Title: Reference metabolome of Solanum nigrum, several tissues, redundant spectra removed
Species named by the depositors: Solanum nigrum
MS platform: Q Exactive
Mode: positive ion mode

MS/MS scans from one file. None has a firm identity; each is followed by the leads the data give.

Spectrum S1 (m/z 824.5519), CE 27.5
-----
[67.0551]=42 C5H7+
[69.0707]=18 C5H9+
[79.0550]=41 C6H7+
[81.0706]=37 C6H9+
[91.0549]=40 C7H7+
[93.0705]=44 C7H9+
[95.0861]=31 C7H11+
[105.0704]=43 C8H9+
[107.0859]=26 C8H11+
[109.1016]=14 C8H13+
[117.0702]=20 C9H9+
[119.0859]=32 C9H11+
[121.1015]=19 C9H13+
[129.0701]=15 C10H9+
[131.0858]=26 C10H11+
[133.1013]=23 C10H13+
[135.1168]=10 C10H15+
[143.0859]=16 C11H11+
[145.1013]=25 C11H13+
[147.1169]=16 C11H15+
[157.1012]=14 C12H13+
[159.1171]=17 C12H15+
[169.1013]=13 C13H13+
[171.1169]=15 C13H15+
[173.1325]=10 C13H17+
[183.1170]=13 C14H15+
[185.1323]=10 C14H17+
[609.4516]=100
-----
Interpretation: Tentative composition C45H78NO12+. (p = 0.51)

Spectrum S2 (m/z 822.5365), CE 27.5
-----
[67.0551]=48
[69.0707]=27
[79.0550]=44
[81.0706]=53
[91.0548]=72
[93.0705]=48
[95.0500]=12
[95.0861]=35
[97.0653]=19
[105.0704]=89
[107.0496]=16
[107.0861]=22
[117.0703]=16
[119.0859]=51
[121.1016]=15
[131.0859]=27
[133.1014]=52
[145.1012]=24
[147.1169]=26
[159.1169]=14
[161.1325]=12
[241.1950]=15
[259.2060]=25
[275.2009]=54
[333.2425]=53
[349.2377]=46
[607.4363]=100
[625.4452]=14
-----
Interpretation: By mass alone: 161.1325 C12H17+, 159.1169 C12H15+, 147.1169 C11H15+, 145.1012 C11H13+, 133.1014 C10H13+, 131.0859 C10H11+, 121.1016 C9H13+, 119.0859 C9H11+, 117.0703 C9H9+, 107.0861 C8H11+, 107.0496 C7H7O+, 105.0704 C8H9+, 97.0653 C6H9O+, 95.0861 C7H11+, 93.0705 C7H9+, 91.0548 C7H7+, 81.0706 C6H9+, 79.0550 C6H7+. Often a marker: 91.0548 (benzyl or tropylium); isomers are possible.

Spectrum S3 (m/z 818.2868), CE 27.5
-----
[97.0290]=100 C5H5O2+
[106.0292]=6
[124.0396]=9
[145.0650]=3
[167.0705]=3
[173.0600]=4 C11H9O2+
[190.0627]=3
[205.0862]=6 C12H13O3+
[217.0862]=3
[220.0607]=27 C11H10NO4+
[238.0713]=5 C11H12NO5+
[400.1242]=24 C17H22NO10+
-----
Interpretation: Tentative composition C39H48NO18+. (p = 0.51)

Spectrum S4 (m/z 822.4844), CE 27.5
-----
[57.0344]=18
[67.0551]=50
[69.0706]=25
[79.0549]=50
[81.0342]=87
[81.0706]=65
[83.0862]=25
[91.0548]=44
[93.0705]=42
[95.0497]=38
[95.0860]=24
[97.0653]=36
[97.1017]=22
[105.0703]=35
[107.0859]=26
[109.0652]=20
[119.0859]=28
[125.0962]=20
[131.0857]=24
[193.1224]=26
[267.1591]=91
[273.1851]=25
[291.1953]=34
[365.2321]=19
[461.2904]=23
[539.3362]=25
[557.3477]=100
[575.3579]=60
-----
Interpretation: By mass alone: 131.0857 C10H11+, 125.0962 C8H13O+, 119.0859 C9H11+, 109.0652 C7H9O+, 107.0859 C8H11+, 105.0703 C8H9+, 97.1017 C7H13+, 97.0653 C6H9O+, 95.0860 C7H11+, 95.0497 C6H7O+, 93.0705 C7H9+, 91.0548 C7H7+, 83.0862 C6H11+, 81.0706 C6H9+, 81.0342 C5H5O+, 79.0549 C6H7+. Often a marker: 91.0548 (benzyl or tropylium); isomers are possible.

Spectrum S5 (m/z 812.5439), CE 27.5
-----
[60.0817]=6 C3H10N+
[71.0738]=4
[86.0971]=31 C5H12N+
[98.9847]=4
[104.1075]=3
[125.0001]=22 C2H6O4P+
[184.0735]=100 C5H15NO4P+
[794.5323]=13
-----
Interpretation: Ion C44H79NO10P+, likely [M+H]+ of C44H78NO10P; structure open. (p = 0.72)

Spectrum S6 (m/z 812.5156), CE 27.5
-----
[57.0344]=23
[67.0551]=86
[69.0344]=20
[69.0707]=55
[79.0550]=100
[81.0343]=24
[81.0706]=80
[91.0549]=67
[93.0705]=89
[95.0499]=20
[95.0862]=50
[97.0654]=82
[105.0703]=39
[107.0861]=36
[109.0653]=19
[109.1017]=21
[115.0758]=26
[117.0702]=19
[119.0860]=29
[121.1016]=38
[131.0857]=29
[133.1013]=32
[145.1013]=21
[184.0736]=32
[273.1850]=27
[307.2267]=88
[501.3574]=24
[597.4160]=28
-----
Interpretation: By mass alone: 145.1013 C11H13+, 133.1013 C10H13+, 131.0857 C10H11+, 121.1016 C9H13+, 119.0860 C9H11+, 117.0702 C9H9+, 115.0758 C6H11O2+, 109.1017 C8H13+, 109.0653 C7H9O+, 107.0861 C8H11+, 105.0703 C8H9+, 97.0654 C6H9O+, 95.0862 C7H11+, 95.0499 C6H7O+, 93.0705 C7H9+, 91.0549 C7H7+, 81.0706 C6H9+, 79.0550 C6H7+. Often a marker: 91.0549 (benzyl or tropylium); isomers are possible.

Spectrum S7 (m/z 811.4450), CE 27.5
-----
[57.0344]=2 C3H5O+
[61.0294]=5 C2H5O2+
[67.0551]=5 C5H7+
[69.0343]=3 C4H5O+
[69.0707]=3 C5H9+
[73.0292]=3 C3H5O2+
[79.0550]=6 C6H7+
[81.0343]=5 C5H5O+
[81.0706]=6 C6H9+
[85.0291]=4 C4H5O2+
[91.0395]=2 C3H7O3+
[91.0549]=5 C7H7+
[93.0705]=5 C7H9+
[95.0497]=2 C6H7O+
[95.0861]=3 C7H11+
[97.0289]=4 C5H5O2+
[105.0704]=4 C8H9+
[107.0860]=2 C8H11+
[119.0857]=3 C9H11+
[121.1016]=2 C9H13+
[147.1171]=2 C11H15+
[149.0965]=2 C10H13O+
[243.0842]=3 C9H16NaO6+
[283.1521]=4 C13H24NaO5+
[333.2052]=2 C18H30NaO4+
[501.2310]=13 C22H38NaO11+
[551.2831]=8 C27H44NaO10+
[811.4455]=100 C40H68NaO15+ (precursor)
-----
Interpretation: Tentative composition C40H68NaO15+. (p = 0.56)

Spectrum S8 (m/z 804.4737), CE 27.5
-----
[57.0344]=15 C3H5O+
[67.0551]=67 C5H7+
[69.0708]=19 C5H9+
[79.0549]=46 C6H7+
[81.0342]=80 C5H5O+
[81.0706]=63 C6H9+
[83.0862]=17 C6H11+
[91.0548]=67 C7H7+
[93.0705]=43 C7H9+
[95.0497]=33 C6H7O+
[95.0862]=25 C7H11+
[105.0704]=50 C8H9+
[107.0860]=37 C8H11+
[109.1016]=48 C8H13+
[119.0859]=21 C9H11+
[131.0858]=17 C10H11+
[133.1014]=73 C10H13+
[151.1118]=32 C10H15O+
[193.1227]=24 C12H17O2+
[253.1436]=98 C14H21O4+
[267.1593]=71 C15H23O4+
[273.1847]=18
[291.1961]=19 C18H27O3+
[365.2320]=32 C21H33O5+
[445.2585]=20
[463.2690]=26 C26H39O7+
[539.3373]=16
[557.3477]=100
-----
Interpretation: Ion C40H70NO15+, likely [M+NH4]+ of C40H66O15; structure open. (p = 0.81)

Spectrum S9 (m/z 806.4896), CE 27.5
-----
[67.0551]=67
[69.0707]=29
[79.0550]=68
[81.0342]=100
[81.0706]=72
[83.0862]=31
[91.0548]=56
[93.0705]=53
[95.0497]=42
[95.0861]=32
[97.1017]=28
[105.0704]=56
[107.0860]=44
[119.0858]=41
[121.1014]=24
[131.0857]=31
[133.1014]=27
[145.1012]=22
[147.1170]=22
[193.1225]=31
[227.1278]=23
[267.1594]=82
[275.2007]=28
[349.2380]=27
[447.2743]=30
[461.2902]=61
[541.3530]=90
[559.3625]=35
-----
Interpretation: By mass alone: 147.1170 C11H15+, 145.1012 C11H13+, 133.1014 C10H13+, 131.0857 C10H11+, 121.1014 C9H13+, 119.0858 C9H11+, 107.0860 C8H11+, 105.0704 C8H9+, 97.1017 C7H13+, 95.0861 C7H11+, 95.0497 C6H7O+, 93.0705 C7H9+, 91.0548 C7H7+, 83.0862 C6H11+, 81.0706 C6H9+, 81.0342 C5H5O+, 79.0550 C6H7+. Often a marker: 91.0548 (benzyl or tropylium); isomers are possible.

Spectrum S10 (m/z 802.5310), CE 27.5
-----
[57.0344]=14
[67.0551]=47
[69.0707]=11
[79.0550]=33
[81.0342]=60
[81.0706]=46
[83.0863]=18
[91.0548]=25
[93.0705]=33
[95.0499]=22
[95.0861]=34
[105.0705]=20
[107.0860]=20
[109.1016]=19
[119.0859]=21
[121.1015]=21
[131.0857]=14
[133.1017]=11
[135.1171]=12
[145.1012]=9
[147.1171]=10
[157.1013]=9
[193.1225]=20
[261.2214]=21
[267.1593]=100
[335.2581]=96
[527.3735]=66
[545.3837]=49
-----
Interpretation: By mass alone: 157.1013 C12H13+, 147.1171 C11H15+, 145.1012 C11H13+, 135.1171 C10H15+, 133.1017 C10H13+, 131.0857 C10H11+, 121.1015 C9H13+, 119.0859 C9H11+, 109.1016 C8H13+, 107.0860 C8H11+, 105.0705 C8H9+, 95.0861 C7H11+, 95.0499 C6H7O+, 93.0705 C7H9+, 91.0548 C7H7+, 83.0863 C6H11+, 81.0706 C6H9+, 81.0342 C5H5O+, 79.0550 C6H7+. Often a marker: 91.0548 (benzyl or tropylium); isomers are possible.

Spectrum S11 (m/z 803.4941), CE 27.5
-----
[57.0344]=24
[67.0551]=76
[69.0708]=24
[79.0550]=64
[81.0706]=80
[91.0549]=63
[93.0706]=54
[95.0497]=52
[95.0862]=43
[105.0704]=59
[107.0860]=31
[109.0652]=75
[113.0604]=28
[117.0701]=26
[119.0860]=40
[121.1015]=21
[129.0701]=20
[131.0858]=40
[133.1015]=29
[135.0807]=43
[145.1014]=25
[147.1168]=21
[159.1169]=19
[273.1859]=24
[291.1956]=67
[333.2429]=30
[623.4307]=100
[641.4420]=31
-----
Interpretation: Neutral losses: C6H10O5 to 641.4420, C6H12O6 to 623.4307. By mass alone: 159.1169 C12H15+, 147.1168 C11H15+, 145.1014 C11H13+, 135.0807 C9H11O+, 133.1015 C10H13+, 131.0858 C10H11+, 129.0701 C10H9+, 121.1015 C9H13+, 119.0860 C9H11+, 117.0701 C9H9+, 113.0604 C6H9O2+, 109.0652 C7H9O+, 107.0860 C8H11+, 105.0704 C8H9+, 95.0862 C7H11+, 95.0497 C6H7O+, 93.0706 C7H9+, 91.0549 C7H7+, 81.0706 C6H9+. Often a marker: 91.0549 (benzyl or tropylium); isomers are possible.

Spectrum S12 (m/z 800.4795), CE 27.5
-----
[61.0294]=11 C2H5O2+
[67.0551]=41 C5H7+
[69.0343]=20 C4H5O+
[79.0551]=38 C6H7+
[81.0343]=24 C5H5O+
[81.0707]=38 C6H9+
[86.0608]=51 C4H8NO+
[87.0447]=28 C4H7O2+
[91.0549]=21 C7H7+
[93.0706]=39 C7H9+
[95.0861]=29 C7H11+
[98.0606]=35 C5H8NO+
[104.0711]=32 C4H10NO2+
[105.0704]=14 C8H9+
[107.0863]=16 C8H11+
[112.0762]=18 C6H10NO+
[119.0858]=12 C9H11+
[121.1015]=21 C9H13+
[131.0860]=12 C10H11+
[149.0964]=31 C10H13O+
[158.0810]=12 C7H12NO3+
[252.1597]=14 C14H22NO3+
[267.1589]=24 C15H23O4+
[278.1751]=13 C16H24NO3+
[307.2271]=37 C19H31O3+
[594.4012]=29 C33H56NO8+
[620.4161]=100 C35H58NO8+ loss of C6H12O6
[782.4696]=89 C41H68NO13+ loss of H2O
-----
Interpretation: Ion C41H70NO14+, likely [M+H]+ of C41H69NO14; structure open. (p = 0.78)

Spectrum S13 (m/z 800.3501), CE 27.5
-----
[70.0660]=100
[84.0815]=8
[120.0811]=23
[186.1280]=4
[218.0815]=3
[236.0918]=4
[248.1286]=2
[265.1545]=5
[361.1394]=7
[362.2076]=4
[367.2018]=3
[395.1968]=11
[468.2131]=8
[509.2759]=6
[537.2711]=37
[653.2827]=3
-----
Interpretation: By mass alone: 120.0811 C8H10N+, 84.0815 C5H10N+. Often a marker: 120.0811 (phenylalanine immonium); isomers are possible.

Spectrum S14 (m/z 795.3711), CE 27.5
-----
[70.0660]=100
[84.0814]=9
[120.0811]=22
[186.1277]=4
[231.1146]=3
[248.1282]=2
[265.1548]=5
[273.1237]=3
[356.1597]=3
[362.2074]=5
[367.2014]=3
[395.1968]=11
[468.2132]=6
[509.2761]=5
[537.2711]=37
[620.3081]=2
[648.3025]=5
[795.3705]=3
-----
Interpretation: By mass alone: 120.0811 C8H10N+, 84.0814 C5H10N+. Often a marker: 120.0811 (phenylalanine immonium); isomers are possible.

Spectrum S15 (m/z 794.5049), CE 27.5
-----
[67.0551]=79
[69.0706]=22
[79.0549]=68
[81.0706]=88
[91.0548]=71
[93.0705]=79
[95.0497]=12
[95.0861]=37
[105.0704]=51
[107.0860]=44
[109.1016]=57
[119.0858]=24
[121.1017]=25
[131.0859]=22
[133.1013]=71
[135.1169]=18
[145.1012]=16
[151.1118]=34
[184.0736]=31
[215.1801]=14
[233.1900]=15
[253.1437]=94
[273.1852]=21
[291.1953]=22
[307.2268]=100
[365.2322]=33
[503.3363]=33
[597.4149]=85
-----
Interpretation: By mass alone: 151.1118 C10H15O+, 145.1012 C11H13+, 135.1169 C10H15+, 133.1013 C10H13+, 131.0859 C10H11+, 121.1017 C9H13+, 119.0858 C9H11+, 109.1016 C8H13+, 107.0860 C8H11+, 105.0704 C8H9+, 95.0861 C7H11+, 95.0497 C6H7O+, 93.0705 C7H9+, 91.0548 C7H7+, 81.0706 C6H9+, 79.0549 C6H7+. Often a marker: 91.0548 (benzyl or tropylium); isomers are possible.

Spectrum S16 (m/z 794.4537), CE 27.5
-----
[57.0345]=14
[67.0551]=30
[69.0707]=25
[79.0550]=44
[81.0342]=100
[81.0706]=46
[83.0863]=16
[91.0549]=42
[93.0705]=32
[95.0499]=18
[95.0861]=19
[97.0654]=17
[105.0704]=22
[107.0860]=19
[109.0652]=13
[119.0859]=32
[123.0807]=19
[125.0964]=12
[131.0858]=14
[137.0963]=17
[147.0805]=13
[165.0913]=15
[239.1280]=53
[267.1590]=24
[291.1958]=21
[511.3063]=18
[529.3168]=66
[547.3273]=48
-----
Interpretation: By mass alone: 147.0805 C10H11O+, 137.0963 C9H13O+, 131.0858 C10H11+, 125.0964 C8H13O+, 123.0807 C8H11O+, 119.0859 C9H11+, 109.0652 C7H9O+, 107.0860 C8H11+, 105.0704 C8H9+, 97.0654 C6H9O+, 95.0861 C7H11+, 95.0499 C6H7O+, 93.0705 C7H9+, 91.0549 C7H7+, 83.0863 C6H11+, 81.0706 C6H9+, 81.0342 C5H5O+, 79.0550 C6H7+. Often a marker: 91.0549 (benzyl or tropylium); isomers are possible.

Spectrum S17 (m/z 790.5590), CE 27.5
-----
[60.0817]=6 C3H10N+
[71.0739]=4
[86.0971]=31 C5H12N+
[98.9847]=3
[104.1075]=3
[125.0002]=20 C2H6O4P+
[184.0735]=100 C5H15NO4P+
[690.4702]=2
[790.5585]=5 C42H81NO10P+ (precursor)
-----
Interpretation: A weak lead: PC 34:2;O2, C42H80NO10P, [M+H]+. (p = 0.64)

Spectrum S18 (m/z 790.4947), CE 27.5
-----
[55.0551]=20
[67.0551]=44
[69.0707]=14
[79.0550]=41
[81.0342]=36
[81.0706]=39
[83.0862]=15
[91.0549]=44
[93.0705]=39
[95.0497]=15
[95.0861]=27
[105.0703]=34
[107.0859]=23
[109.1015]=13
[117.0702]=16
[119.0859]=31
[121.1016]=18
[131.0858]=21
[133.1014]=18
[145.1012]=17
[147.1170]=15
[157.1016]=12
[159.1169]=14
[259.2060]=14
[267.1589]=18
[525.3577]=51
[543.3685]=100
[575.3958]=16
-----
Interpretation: By mass alone: 159.1169 C12H15+, 157.1016 C12H13+, 147.1170 C11H15+, 145.1012 C11H13+, 133.1014 C10H13+, 131.0858 C10H11+, 121.1016 C9H13+, 119.0859 C9H11+, 117.0702 C9H9+, 109.1015 C8H13+, 107.0859 C8H11+, 105.0703 C8H9+, 95.0861 C7H11+, 95.0497 C6H7O+, 93.0705 C7H9+, 91.0549 C7H7+, 83.0862 C6H11+, 81.0706 C6H9+, 81.0342 C5H5O+, 79.0550 C6H7+. Often a marker: 91.0549 (benzyl or tropylium); isomers are possible. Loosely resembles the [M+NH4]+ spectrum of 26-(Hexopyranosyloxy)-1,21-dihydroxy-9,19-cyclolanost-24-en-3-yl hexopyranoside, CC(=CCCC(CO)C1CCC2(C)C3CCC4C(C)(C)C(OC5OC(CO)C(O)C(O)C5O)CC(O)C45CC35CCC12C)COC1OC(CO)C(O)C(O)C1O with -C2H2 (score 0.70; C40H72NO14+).

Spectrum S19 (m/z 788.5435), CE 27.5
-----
[60.0817]=7 C3H10N+
[71.0738]=4
[86.0971]=35 C5H12N+
[98.9847]=3
[104.1075]=3
[125.0002]=22 C2H6O4P+
[184.0735]=100 C5H15NO4P+
[788.5447]=10 C42H79NO10P+ (precursor)
-----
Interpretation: Likely the lipid PS 36:2 (C42H78NO10P, [M+H]+). (p = 0.83)
